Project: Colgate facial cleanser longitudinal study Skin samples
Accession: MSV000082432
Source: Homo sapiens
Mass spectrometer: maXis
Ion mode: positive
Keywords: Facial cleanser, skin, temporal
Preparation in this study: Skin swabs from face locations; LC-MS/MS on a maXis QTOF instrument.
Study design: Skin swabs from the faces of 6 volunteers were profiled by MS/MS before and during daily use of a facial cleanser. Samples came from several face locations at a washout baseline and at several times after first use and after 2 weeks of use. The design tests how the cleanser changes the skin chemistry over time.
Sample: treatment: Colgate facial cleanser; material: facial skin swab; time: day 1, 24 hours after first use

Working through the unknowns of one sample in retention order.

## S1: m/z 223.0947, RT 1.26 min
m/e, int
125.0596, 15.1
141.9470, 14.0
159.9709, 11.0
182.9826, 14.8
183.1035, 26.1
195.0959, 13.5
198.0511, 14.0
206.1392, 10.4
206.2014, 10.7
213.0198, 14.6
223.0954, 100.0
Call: Tentative composition C10H16NaO4+. A better scan would help confirm this.

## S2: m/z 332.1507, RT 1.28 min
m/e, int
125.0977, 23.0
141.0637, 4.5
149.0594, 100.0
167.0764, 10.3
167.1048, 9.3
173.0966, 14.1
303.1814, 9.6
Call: The ion is C18H22NO5+. A better scan would help confirm this. Confidence 0.94.
Peaks:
  m/z 149.0594 C9H9O2+
  m/z 173.0966 C12H13O+

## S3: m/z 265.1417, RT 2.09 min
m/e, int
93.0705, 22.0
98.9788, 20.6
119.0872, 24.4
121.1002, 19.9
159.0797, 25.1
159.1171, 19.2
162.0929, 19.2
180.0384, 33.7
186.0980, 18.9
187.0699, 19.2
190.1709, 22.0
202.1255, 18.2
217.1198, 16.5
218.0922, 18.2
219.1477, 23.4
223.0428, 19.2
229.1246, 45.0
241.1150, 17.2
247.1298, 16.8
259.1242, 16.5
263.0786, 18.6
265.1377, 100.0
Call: Mass differences fit H2O to 247.1298. Fragments with one fitting formula: 159.1171 C12H15+, 93.0705 C7H9+.

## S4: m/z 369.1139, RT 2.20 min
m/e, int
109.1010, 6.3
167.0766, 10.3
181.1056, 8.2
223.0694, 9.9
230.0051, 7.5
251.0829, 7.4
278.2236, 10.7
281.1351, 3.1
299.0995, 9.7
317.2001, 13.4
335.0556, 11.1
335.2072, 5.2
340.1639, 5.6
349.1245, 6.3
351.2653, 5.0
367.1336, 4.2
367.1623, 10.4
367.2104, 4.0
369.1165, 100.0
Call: Tentative composition C15H22NaO9+. Another ion of the same compound would help confirm this.

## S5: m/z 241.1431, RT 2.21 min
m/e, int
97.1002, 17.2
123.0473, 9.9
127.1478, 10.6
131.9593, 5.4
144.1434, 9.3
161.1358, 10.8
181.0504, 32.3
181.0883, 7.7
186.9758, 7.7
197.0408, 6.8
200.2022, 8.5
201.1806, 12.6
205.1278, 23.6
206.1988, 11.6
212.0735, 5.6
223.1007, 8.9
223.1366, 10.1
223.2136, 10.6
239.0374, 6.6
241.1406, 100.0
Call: Fragments with one fitting formula: 127.1478 C9H19+, 97.1002 C7H13+.

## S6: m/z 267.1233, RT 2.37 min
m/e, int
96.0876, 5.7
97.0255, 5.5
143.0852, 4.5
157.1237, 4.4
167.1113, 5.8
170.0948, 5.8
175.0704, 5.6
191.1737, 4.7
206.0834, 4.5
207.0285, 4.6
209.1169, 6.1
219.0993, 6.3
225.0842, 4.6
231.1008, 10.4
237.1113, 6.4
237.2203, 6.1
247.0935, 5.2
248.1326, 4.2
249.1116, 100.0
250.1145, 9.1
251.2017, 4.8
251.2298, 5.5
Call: Tentative composition C14H19O5+. Confidence 0.78.
Peaks:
  m/z 143.0852 C11H11+
  m/z 209.1169 C12H17O3+ (loss of C2H2O2)
  m/z 231.1008 C14H15O3+ (loss of 2 H2O)
  m/z 237.1113 C13H17O4+ (loss of CH2O)
  m/z 249.1116 C14H17O4+ (loss of H2O)

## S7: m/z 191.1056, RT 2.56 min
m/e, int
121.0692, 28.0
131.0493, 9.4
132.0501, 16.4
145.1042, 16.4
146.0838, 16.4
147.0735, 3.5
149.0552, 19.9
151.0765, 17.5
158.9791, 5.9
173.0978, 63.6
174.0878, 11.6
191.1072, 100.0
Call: C12H15O2+; most likely C12H14O2 as [M+H]+. No structure assigned.

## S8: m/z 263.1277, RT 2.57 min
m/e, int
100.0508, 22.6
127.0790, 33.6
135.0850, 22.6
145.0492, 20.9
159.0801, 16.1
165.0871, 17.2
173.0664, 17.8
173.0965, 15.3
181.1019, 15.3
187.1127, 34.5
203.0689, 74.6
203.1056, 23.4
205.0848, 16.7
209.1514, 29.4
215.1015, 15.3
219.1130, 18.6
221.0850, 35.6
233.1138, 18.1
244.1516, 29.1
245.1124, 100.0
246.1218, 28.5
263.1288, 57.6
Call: The ion is C15H19O4+. May be an in-source fragment. Some main peaks are unassigned, so the spectrum may be mixed.

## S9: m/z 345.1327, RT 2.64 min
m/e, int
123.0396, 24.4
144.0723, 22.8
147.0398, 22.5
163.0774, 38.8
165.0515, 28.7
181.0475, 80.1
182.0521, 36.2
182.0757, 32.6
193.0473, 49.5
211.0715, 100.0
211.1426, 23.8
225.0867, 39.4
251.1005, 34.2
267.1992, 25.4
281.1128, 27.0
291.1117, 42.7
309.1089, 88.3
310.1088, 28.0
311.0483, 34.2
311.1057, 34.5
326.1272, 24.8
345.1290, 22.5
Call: The ion is C19H21O6+. A better scan would help confirm this. Some main peaks are unassigned, so the spectrum may be mixed.

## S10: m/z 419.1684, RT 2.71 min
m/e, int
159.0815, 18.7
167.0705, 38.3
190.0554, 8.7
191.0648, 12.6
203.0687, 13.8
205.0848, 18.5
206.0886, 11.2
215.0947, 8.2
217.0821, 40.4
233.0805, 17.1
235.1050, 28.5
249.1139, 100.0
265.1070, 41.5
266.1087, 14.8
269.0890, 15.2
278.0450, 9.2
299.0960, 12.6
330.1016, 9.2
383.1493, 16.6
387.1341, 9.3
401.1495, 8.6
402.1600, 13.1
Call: The ion is C22H27O8+. A better scan would help confirm this.

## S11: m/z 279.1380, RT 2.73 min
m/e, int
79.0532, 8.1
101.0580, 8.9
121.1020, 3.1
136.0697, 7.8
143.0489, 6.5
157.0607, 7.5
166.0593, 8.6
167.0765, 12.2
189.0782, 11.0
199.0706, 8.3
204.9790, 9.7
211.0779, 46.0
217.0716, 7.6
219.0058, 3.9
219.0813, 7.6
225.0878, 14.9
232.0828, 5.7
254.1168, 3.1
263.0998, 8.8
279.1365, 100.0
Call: Tentative composition C19H19O2+. May be an in-source fragment.

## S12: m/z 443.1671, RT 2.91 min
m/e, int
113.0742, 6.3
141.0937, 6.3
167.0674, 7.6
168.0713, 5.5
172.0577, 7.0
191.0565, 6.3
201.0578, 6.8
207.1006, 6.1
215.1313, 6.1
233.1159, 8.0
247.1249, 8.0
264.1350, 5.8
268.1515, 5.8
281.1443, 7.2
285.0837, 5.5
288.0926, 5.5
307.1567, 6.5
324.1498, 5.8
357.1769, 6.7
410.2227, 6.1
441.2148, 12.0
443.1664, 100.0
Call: Tentative composition C22H28NaO8+. A better scan would help confirm this.

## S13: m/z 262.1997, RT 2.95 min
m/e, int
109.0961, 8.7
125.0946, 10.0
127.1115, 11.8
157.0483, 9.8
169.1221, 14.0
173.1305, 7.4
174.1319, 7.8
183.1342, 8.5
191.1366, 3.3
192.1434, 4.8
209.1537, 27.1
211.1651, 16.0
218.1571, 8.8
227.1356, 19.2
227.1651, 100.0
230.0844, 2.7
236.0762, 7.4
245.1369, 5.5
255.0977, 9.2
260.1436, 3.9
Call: Tentative composition C13H28NO4+. Confidence 0.74.
Peaks:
  m/z 125.0946 C8H13O+
  m/z 127.1115 C8H15O+
  m/z 169.1221 C10H17O2+ (loss of C3H11NO2)
  m/z 209.1537 C13H21O2+ (loss of 2 H2O + NH3)
  m/z 227.1651 C13H23O3+ (loss of H2O + NH3)

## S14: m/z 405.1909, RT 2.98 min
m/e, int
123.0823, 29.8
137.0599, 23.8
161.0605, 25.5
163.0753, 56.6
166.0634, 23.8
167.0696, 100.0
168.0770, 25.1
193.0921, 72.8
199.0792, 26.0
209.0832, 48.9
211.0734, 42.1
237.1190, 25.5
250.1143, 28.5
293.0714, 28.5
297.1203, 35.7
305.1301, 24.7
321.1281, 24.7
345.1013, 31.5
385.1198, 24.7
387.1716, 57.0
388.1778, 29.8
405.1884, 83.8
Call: The ion is C22H29O7+. A better scan would help confirm this. Some main peaks are unassigned, so the spectrum may be mixed.

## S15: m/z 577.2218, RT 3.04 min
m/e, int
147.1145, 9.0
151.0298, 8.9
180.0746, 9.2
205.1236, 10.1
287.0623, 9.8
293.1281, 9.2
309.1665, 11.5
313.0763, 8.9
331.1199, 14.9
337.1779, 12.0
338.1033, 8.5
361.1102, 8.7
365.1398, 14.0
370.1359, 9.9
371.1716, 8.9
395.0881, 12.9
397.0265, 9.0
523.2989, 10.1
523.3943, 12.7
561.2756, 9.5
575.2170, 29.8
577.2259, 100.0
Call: Tentative composition C27H38NaO12+. A better scan would help confirm this. Confidence 0.74.
Peaks:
  m/z 205.1236 C13H17O2+
  m/z 287.0623 C8H15O11+
  m/z 309.1665 C15H26NaO5+
  m/z 313.0763 C10H17O11+
  m/z 365.1398 C13H26NaO10+
  m/z 371.1716 C18H27O8+
  m/z 577.2259 precursor
Structure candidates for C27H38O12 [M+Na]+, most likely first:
  Ssioriside, COc1cc(CC(CO)C(COC2OCC(O)C(O)C2O)Cc2cc(OC)c(O)c(OC)c2)cc(OC)c1O: 0.24
  other: 0.76

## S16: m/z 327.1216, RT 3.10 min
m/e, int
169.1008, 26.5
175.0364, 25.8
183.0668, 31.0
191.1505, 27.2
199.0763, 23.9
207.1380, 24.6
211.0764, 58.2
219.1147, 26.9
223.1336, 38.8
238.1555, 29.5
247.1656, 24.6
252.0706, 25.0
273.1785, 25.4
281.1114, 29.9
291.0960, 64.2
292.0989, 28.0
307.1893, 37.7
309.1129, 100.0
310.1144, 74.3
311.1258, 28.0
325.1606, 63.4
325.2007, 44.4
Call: C19H19O5+; most likely C19H18O5 as [M+H]+. No structure assigned. Some main peaks are unassigned, so the spectrum may be mixed.

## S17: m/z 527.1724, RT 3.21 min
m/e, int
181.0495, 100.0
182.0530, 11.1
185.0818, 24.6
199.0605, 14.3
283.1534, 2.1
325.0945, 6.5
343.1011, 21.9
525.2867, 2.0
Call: Tentatively COc1cc(C(=O)OCC2OC(Oc3cc(OC)c(OC)c(OC)c3)C(O)C(O)C2O)cc(OC)c1O or a related isomer (C24H30O13, [M+H]+). Confidence 0.53.
Peaks:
  m/z 181.0495 C9H9O4+
  m/z 185.0818 C9H13O4+
  m/z 199.0605 C9H11O5+
  m/z 343.1011 C15H19O9+
Structure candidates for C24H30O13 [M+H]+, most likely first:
  COc1cc(C(=O)OCC2OC(Oc3cc(OC)c(OC)c(OC)c3)C(O)C(O)C2O)cc(OC)c1O: 0.12
  COc1cc(OC)c(OC2OC(COC(=O)c3cc(OC)c(O)c(OC)c3)C(O)C(O)C2O)c(OC)c1 (in silico): 0.04
  other: 0.84

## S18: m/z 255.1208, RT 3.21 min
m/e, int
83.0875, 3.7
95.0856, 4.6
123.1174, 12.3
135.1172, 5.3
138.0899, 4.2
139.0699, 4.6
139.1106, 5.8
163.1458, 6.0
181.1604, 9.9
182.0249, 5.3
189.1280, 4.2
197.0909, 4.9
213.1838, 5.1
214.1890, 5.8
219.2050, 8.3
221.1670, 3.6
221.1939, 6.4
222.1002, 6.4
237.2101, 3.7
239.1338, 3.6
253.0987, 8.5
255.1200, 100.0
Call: The ion is C11H20NaO5+. Another ion of the same compound would help confirm this.

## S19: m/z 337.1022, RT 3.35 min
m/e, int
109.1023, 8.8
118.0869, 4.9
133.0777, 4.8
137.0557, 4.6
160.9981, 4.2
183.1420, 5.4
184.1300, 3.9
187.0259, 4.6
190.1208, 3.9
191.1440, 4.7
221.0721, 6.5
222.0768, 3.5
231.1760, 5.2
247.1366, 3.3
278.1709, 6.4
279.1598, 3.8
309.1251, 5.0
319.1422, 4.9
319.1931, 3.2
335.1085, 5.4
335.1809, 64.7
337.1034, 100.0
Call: Tentative composition C18H18NaO5+. Another ion of the same compound would help confirm this.

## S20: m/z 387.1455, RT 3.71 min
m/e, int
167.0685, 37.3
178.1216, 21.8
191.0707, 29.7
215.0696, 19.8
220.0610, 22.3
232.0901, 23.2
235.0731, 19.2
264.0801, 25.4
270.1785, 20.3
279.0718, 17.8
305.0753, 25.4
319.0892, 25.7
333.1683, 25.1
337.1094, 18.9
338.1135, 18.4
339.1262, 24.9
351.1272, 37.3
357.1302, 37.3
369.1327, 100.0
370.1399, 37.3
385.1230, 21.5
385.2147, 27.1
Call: Tentative composition C21H23O7+. A better scan would help confirm this. Some main peaks are unassigned, so the spectrum may be mixed.

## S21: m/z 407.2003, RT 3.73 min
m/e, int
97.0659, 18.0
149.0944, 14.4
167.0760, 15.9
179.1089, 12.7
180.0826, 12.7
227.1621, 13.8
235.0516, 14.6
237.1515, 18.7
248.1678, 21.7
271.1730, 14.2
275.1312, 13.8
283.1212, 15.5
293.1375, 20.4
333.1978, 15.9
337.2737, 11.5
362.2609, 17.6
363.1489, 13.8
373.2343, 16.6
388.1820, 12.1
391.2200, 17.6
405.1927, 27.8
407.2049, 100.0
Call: Mass differences fit C2H2O3 to 333.1978. Fragments with one fitting formula: 97.0659 C6H9O+.

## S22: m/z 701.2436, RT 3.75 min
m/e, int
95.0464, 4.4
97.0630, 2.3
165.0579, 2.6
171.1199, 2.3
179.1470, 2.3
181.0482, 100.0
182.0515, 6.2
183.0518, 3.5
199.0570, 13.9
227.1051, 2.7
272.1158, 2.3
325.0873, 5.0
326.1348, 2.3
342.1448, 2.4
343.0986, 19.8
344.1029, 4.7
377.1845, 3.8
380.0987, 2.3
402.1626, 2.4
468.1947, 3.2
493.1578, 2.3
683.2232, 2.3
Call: C35H41O15+; most likely C35H40O15 as [M+H]+. No structure assigned. Confidence 0.77.
Peaks:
  m/z 181.0482 C9H9O4+
  m/z 325.0873 C22H13O3+
  m/z 343.0986 C22H15O4+
Structure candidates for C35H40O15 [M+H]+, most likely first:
  COc1cc(C2OCC3C(c4ccc(OC5OC(COC(=O)c6cc(OC)c(O)c(OC)c6)C(O)C(O)C5O)c(OC)c4)OCC23)ccc1O (in silico): 0.19
  other: 0.81
